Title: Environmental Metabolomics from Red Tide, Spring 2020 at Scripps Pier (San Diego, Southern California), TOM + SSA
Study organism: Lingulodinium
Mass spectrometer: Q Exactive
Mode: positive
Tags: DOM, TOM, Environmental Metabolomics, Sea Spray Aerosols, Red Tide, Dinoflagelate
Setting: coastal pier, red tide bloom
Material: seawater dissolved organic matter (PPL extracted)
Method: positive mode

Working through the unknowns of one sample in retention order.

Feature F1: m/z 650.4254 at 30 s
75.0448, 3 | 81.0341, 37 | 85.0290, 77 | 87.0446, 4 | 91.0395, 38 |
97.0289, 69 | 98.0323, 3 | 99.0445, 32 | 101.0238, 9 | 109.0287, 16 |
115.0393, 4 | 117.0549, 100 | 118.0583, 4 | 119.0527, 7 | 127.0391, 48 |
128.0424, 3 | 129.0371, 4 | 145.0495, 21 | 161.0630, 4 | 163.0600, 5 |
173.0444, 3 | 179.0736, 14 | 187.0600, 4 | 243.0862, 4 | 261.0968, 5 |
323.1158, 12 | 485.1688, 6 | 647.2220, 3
Best ion formula, uncertain: C36H60NO9+.
Peak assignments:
  81.0341 C5H5O+
  85.0290 C4H5O2+
  91.0395 C3H7O3+
  97.0289 C5H5O2+
  99.0445 C5H7O2+
  101.0238 C4H5O3+
  109.0287 C6H5O2+
  115.0393 C5H7O3+
  117.0549 C5H9O3+
  127.0391 C6H7O3+
  145.0495 C6H9O4+
  163.0600 C6H11O5+
  179.0736 C13H9N+•
  187.0600 C8H11O5+
  243.0862 C11H15O6+
  261.0968 C11H17O7+
  323.1158 C19H17NO4+•

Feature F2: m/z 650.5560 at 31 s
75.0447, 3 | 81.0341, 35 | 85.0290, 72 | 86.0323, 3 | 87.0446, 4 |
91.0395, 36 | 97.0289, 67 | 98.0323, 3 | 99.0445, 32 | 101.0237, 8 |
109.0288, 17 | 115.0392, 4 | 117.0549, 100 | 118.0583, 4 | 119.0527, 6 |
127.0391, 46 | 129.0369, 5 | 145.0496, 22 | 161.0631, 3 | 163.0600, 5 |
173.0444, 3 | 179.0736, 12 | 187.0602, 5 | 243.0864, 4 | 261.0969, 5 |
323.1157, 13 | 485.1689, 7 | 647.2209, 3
Ranked ion formulas (unconfirmed): C36H76NO8+ (score 0.65, explains 92%). Assuming C36H76NO8+: assigned ions: 187.0602 C8H11O5+, 163.0600 C6H11O5+, 145.0496 C6H9O4+, 127.0391 C6H7O3+, 117.0549 C5H9O3+, 115.0392 C5H7O3+, 109.0288 C6H5O2+, 101.0237 C4H5O3+, 99.0445 C5H7O2+, 97.0289 C5H5O2+, 91.0395 C3H7O3+, 87.0446 C4H7O2+, 85.0290 C4H5O2+, 81.0341 C5H5O+.

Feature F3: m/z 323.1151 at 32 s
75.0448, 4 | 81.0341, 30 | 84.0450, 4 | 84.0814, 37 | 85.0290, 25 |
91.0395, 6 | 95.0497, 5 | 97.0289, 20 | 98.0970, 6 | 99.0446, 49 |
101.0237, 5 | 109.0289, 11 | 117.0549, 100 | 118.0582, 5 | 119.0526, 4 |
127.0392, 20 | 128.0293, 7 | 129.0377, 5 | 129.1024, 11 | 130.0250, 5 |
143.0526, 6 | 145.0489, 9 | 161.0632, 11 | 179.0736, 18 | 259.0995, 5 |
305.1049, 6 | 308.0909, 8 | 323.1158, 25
Ranked ion formulas (unconfirmed): C16H20ClN2O3+ (score 0.55, explains 76%). Top candidate: [M+H]+ of C16H19ClN2O3. Assuming C16H20ClN2O3+: main product ions: 305.1049 C16H18ClN2O2+, 259.0995 C15H16ClN2+, 127.0392 C6H7O3+, 117.0549 C5H9O3+, 109.0289 C6H5O2+, 101.0237 C4H5O3+, 99.0446 C5H7O2+, 98.0970 C6H12N+, 97.0289 C5H5O2+, 95.0497 C6H7O+, 91.0395 C3H7O3+, 85.0290 C4H5O2+, 84.0814 C5H10N+, 81.0341 C5H5O+.
